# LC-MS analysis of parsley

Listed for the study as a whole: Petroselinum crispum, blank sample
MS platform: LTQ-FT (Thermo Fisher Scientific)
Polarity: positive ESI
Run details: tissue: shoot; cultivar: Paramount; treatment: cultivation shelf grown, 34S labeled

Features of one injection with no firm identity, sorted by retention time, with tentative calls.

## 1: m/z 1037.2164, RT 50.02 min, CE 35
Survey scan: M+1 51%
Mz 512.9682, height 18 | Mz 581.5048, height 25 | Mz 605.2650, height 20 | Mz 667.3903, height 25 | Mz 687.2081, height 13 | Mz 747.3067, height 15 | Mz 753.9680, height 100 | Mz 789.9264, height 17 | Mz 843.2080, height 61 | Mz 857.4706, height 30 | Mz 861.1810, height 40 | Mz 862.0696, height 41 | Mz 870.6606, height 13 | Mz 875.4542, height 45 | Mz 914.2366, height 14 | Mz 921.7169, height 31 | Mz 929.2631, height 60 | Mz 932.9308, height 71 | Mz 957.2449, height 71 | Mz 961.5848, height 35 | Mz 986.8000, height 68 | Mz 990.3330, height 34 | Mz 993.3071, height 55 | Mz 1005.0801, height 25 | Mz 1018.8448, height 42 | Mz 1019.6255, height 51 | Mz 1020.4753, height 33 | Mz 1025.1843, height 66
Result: Ion formula probably C48H45O26+. A better scan would help confirm this. Much of the strong signal is not assigned to this ion.

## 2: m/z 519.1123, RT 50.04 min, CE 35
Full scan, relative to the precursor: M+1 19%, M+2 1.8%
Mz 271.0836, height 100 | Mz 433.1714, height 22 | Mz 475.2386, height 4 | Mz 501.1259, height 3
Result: Ion formula probably C24H23O13+. A better scan would help confirm this.

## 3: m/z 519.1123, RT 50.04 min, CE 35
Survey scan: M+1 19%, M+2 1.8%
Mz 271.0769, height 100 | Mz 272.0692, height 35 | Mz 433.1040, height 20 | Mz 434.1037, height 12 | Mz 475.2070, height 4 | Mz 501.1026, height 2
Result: Ion formula probably C24H23O13+. A better scan would help confirm this.

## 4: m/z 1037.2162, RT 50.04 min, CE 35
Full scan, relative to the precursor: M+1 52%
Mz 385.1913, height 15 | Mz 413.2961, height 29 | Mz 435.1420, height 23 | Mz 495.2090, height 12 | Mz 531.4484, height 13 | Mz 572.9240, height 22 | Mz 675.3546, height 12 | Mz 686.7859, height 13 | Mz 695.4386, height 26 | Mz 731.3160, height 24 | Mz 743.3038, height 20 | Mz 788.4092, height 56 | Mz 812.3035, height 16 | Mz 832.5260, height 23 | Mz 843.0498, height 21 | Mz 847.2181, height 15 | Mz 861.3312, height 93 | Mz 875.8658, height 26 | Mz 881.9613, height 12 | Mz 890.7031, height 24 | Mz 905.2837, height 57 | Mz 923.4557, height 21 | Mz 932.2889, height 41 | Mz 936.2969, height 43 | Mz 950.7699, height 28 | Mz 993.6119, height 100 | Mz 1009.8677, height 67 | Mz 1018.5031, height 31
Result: Ion formula probably C48H45O26+. A better scan would help confirm this. Much of the strong signal is not assigned to this ion.

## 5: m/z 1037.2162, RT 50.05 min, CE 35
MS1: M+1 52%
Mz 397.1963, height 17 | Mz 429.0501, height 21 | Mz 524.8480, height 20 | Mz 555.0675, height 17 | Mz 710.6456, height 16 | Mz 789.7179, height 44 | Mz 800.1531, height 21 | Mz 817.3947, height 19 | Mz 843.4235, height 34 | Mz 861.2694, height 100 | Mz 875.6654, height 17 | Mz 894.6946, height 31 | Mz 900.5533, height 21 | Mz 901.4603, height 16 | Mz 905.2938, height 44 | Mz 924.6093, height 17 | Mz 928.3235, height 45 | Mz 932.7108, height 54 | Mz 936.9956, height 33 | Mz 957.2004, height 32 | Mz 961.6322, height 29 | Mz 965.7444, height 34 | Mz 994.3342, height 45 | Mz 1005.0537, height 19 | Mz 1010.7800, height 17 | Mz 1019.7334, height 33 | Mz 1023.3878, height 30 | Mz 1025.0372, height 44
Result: Ion formula probably C48H45O26+. A better scan would help confirm this. Much of the strong signal is not assigned to this ion.

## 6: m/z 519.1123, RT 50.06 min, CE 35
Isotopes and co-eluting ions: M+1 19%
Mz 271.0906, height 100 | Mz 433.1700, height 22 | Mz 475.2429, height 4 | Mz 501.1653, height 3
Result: Ion formula probably C24H23O13+. A better scan would help confirm this. Much of the strong signal is not assigned to this ion.

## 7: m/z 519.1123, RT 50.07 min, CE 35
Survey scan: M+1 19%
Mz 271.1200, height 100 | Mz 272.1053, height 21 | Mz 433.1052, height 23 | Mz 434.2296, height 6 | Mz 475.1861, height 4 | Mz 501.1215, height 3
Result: Ion formula probably C24H23O13+. A better scan would help confirm this.

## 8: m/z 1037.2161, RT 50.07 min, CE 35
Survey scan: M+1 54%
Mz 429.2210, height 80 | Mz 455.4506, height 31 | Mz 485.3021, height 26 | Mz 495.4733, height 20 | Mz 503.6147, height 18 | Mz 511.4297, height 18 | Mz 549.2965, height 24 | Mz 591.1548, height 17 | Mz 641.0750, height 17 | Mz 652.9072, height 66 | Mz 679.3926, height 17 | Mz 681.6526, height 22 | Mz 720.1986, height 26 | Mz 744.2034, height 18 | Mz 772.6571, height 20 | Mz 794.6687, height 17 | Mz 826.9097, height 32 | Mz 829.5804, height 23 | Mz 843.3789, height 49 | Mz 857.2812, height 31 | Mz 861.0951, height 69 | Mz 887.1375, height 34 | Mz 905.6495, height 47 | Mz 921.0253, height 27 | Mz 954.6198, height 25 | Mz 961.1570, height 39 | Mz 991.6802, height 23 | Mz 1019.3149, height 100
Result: Ion formula probably C48H45O26+. A better scan would help confirm this. Much of the strong signal is not assigned to this ion.

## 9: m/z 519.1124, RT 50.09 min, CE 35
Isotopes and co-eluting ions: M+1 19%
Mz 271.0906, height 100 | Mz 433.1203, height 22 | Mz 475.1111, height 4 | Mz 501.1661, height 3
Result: Ion formula probably C24H23O13+. A better scan would help confirm this. Much of the strong signal is not assigned to this ion.

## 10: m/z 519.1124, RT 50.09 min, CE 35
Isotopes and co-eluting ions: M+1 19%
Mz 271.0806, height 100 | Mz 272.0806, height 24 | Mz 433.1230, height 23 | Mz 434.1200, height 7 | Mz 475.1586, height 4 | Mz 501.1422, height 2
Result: Ion formula probably C24H23O13+. A better scan would help confirm this. Confidence 0.78.
Possible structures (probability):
- 0.13 O=C(O)CC(=O)OCC1OC(Oc2cc(O)c3c(=O)cc(-c4ccc(O)cc4)oc3c2)C(O)C(O)C1O as [M+H]+
- 0.07 Malonylgenistin, O=C(O)CC(=O)OCC1OC(Oc2cc(O)c3c(=O)c(-c4ccc(O)cc4)coc3c2)C(O)C(O)C1O as [M+H]+
- 0.07 Pelargonidin 3-O-(6-O-malonyl-glucoside), O=C(O)CC(=O)OCC1OC(Oc2cc3c(O)cc(O)cc3[o+]c2-c2ccc(O)cc2)C(O)C(O)C1O as [M]+
- 0.73 something else
Assigned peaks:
- 271.0806 C12H15O7+

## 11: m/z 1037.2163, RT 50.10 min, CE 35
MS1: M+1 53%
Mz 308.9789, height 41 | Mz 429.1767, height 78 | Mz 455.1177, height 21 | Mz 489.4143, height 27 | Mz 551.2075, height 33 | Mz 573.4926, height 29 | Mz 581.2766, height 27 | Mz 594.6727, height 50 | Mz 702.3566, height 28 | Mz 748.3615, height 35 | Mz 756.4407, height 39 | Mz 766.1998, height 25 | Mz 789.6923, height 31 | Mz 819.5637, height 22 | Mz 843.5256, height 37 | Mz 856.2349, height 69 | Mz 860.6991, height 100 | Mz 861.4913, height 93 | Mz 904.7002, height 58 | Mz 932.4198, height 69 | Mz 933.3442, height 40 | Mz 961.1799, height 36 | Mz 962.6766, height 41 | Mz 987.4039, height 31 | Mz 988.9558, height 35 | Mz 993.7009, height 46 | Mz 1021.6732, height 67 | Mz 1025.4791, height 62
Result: Ion formula probably C48H45O26+. A better scan would help confirm this. Much of the strong signal is not assigned to this ion.

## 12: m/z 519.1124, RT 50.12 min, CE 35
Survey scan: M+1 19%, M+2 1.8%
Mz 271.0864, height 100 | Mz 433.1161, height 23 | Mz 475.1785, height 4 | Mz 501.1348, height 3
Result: Ion formula probably C24H23O13+. A better scan would help confirm this. Much of the strong signal is not assigned to this ion.

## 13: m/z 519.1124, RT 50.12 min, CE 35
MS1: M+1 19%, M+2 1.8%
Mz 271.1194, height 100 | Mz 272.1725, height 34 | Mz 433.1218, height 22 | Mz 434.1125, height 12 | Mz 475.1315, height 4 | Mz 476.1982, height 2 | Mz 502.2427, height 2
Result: Ion formula probably C24H23O13+. A better scan would help confirm this.

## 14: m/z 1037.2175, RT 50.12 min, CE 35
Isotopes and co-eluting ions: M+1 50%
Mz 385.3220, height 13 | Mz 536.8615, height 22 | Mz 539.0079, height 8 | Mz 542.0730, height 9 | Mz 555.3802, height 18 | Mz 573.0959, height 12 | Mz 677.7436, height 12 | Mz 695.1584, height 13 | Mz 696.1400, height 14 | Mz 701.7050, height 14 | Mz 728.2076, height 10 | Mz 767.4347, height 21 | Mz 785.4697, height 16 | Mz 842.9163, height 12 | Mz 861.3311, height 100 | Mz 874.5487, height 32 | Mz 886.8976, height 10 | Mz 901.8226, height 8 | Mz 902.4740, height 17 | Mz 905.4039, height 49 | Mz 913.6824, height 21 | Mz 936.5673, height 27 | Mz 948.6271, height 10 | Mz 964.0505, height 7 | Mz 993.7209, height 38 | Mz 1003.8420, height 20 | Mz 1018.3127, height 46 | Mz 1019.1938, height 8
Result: Ion formula probably C48H45O26+. Much of the strong signal is not assigned to this ion.

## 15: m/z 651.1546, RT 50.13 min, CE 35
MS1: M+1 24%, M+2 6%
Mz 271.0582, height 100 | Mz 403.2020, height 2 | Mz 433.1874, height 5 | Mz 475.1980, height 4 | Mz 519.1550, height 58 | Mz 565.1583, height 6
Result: Tentative formulas, best first: C21H37N2O17P2+ 0.28.

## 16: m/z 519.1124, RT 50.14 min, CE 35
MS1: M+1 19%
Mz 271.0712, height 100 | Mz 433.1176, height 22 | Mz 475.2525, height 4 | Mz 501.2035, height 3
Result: Ion formula probably C24H23O13+. A better scan would help confirm this. Much of the strong signal is not assigned to this ion.

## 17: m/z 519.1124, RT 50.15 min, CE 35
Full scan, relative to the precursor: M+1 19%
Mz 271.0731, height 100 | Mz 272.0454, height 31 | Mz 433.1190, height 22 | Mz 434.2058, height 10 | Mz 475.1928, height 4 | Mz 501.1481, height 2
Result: Ion formula probably C24H23O13+. A better scan would help confirm this.

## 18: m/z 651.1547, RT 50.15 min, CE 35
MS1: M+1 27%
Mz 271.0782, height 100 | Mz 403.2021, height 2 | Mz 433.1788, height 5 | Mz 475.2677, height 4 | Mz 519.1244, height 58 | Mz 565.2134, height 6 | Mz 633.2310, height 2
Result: Tentative formulas, best first: C24H38NaO15P2+ 0.09.

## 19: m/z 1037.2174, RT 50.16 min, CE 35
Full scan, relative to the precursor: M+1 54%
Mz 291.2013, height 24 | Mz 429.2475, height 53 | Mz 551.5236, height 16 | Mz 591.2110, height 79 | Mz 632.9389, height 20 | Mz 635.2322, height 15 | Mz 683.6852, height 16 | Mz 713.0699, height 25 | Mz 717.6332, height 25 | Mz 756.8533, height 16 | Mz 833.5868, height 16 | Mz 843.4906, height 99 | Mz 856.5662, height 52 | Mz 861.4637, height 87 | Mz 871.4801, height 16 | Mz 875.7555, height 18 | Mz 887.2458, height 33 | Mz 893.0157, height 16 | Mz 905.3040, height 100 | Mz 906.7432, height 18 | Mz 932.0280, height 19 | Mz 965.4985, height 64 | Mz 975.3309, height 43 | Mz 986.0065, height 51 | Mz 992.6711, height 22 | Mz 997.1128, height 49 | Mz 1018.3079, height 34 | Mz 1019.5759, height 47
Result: Ion formula probably C48H45O26+. Much of the strong signal is not assigned to this ion.
